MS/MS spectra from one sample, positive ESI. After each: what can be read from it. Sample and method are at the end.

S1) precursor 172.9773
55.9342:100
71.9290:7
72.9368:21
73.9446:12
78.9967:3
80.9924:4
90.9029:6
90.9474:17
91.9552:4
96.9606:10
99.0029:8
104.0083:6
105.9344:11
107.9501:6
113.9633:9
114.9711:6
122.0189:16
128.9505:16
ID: Likely inorganic or metal-containing ion. Observed at 10.1 min.

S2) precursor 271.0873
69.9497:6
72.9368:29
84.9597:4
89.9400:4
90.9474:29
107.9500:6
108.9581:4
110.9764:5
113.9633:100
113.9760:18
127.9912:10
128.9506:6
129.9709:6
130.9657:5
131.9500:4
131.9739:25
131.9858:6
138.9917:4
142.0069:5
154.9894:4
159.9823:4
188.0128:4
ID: Reads as iron adduct ion (FeC11H21NO3+). Observed at 10.1 min.

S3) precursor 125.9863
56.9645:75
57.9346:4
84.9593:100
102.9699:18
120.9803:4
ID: Reads as calcium adduct ion (CaC3H4NO2+). Observed at 10.2 min.

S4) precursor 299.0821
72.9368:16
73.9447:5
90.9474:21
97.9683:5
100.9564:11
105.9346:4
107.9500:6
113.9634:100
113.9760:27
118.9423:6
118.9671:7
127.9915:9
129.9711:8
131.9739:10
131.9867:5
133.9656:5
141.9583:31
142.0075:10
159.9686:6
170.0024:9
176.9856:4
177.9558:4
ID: Reads as iron adduct ion (FeC12H21NO4+). Observed at 10.2 min.

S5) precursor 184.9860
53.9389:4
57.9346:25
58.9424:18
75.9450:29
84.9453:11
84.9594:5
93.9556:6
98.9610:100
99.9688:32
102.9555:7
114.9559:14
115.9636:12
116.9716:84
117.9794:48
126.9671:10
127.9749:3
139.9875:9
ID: Likely inorganic or metal-containing ion. Observed at 10.2 min.

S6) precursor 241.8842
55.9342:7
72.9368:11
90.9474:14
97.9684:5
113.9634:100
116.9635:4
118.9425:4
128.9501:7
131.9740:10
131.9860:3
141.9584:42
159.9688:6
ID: Likely inorganic or metal-containing ion. Observed at 10.2 min.

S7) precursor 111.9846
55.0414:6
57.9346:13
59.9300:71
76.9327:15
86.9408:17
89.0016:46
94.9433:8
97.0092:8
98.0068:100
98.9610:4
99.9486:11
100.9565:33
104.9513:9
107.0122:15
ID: Likely inorganic or metal-containing ion. Observed at 10.3 min.

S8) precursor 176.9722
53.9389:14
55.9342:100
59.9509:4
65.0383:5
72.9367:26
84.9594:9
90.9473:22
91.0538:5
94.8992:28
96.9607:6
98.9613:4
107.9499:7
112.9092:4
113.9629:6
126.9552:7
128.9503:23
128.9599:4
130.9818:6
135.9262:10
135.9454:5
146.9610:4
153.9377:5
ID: Likely inorganic or metal-containing ion. Observed at 10.3 min.

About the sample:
Sample: method: Orbitrap ID-X, LC-MS/MS; run type: blank
Title: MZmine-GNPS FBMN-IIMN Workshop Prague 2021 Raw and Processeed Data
